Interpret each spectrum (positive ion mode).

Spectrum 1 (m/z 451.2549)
449.1438 (183), 288.0534 (229), 272.1275 (461), 253.1770 (839, C15H25O3+ loss of C6H14O7), 235.1683 (999, C15H23O2+), 230.1170 (252), 189.1627 (254, C14H21+), 161.1290 (195), 153.0941 (225), 144.0817 (190)
Call: Best ion formula, uncertain: C21H39O10+. A better scan would help confirm this. Elutes at 88 s.

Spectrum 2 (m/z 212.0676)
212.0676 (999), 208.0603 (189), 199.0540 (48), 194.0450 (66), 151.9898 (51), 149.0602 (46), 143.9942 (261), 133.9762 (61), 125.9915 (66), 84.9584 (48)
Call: The ion is C11H11NNaO2+. Another ion of the same compound would help confirm this. Elutes at 210 s.

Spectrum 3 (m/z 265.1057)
265.1077 (199, C14H17O5+ precursor), 223.0922 (122), 217.0830 (166, C13H13O3+ loss of CH4O2), 206.0869 (154), 205.0851 (999, C12H13O3+ loss of C2H4O2), 191.0644 (116), 190.0611 (252), 173.0580 (658, C11H9O2+ loss of C3H8O3), 167.0558 (166), 145.0649 (270, C10H9O+ loss of C4H8O4)
Call: Best ion formula, uncertain: C14H17O5+. Elutes at 212 s.

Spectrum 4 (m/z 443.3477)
443.3470 (284, C24H47N2O5+ precursor), 351.1680 (57), 335.1055 (55), 298.2748 (386, C18H36NO2+ loss of C6H11NO3), 281.2598 (167, C17H33N2O+ loss of C7H14O4), 280.2648 (999, C18H34NO+ loss of C6H13NO4), 253.2722 (68), 197.1299 (60, C15H17+), 177.1624 (76, C13H21+), 146.0779 (121)
Call: Best ion formula, uncertain: C24H47N2O5+. Elutes at 223 s.
Structure candidates for C24H46N2O5 [M+H]+, most likely first: CCC1CCCC(C)CCC(OC2OC(C)C(O)C(N)C2O)C(CC)CCCNC1=O: 37%; CCC1CCCC(CC)C(=O)NCCCC(C)C(OC2OC(C)C(O)C(N)C2O)CC1: 6%; not listed: 57%

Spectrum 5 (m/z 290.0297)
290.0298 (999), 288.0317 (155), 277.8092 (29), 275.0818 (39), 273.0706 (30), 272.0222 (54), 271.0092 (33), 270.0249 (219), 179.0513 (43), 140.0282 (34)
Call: Best ion formula, uncertain: C11H8ClF3N3O+. Elutes at 248 s.

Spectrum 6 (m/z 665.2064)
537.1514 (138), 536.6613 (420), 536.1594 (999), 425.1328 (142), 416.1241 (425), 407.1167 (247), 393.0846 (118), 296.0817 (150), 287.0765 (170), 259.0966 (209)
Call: Losses from the precursor: C5H7NO3 to 536.1594. Elutes at 370 s.

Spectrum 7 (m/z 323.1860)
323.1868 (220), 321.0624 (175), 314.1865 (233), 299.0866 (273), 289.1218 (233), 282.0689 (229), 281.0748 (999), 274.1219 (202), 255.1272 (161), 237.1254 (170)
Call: Not annotated. Elutes at 443 s.

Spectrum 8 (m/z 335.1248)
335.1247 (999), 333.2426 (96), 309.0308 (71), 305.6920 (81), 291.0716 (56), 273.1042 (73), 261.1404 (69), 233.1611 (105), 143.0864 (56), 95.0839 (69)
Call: The ion is C19H20NaO4+. Another ion of the same compound would help confirm this. Elutes at 453 s.

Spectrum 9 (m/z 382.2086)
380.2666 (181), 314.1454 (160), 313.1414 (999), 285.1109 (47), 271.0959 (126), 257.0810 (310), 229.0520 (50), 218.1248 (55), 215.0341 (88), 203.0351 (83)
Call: Best ion formula, uncertain: C24H29O4+. What was isolated is the M+1 isotope of that ion. Elutes at 524 s.

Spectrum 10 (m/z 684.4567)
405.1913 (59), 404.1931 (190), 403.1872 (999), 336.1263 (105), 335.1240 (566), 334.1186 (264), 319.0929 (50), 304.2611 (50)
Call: Candidate ion formulas, none certain: C37H67NO8P+ (86% of fragment height). Elutes at 564 s.

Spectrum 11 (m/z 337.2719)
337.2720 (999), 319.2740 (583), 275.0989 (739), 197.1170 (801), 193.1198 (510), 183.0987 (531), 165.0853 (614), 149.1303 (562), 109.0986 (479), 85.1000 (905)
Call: The ion is C21H37O3+. A better scan would help confirm this. Elutes at 623 s.

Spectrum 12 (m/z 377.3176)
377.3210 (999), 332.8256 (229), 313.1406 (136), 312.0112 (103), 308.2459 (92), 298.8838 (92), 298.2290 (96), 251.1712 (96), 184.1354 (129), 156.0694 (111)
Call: Best ion formula, uncertain: C28H41+. A better scan would help confirm this. Elutes at 737 s.

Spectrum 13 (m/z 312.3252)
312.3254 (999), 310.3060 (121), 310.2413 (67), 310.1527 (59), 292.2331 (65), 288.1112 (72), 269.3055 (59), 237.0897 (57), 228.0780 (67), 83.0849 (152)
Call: Small ions: 83.0849 C6H11+. Elutes at 745 s.

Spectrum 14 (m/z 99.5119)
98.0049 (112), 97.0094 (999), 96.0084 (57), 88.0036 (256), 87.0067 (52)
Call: No annotation. Elutes at 880 s.

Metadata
Organism: Citrus sinensis
Mass spectrometer: maXis 4G
Study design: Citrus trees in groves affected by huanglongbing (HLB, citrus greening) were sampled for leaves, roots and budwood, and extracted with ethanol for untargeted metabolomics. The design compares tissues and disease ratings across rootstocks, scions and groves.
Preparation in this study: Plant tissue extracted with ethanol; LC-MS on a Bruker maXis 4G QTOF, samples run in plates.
Material: Roots
Strain: Hamlin
Dataset: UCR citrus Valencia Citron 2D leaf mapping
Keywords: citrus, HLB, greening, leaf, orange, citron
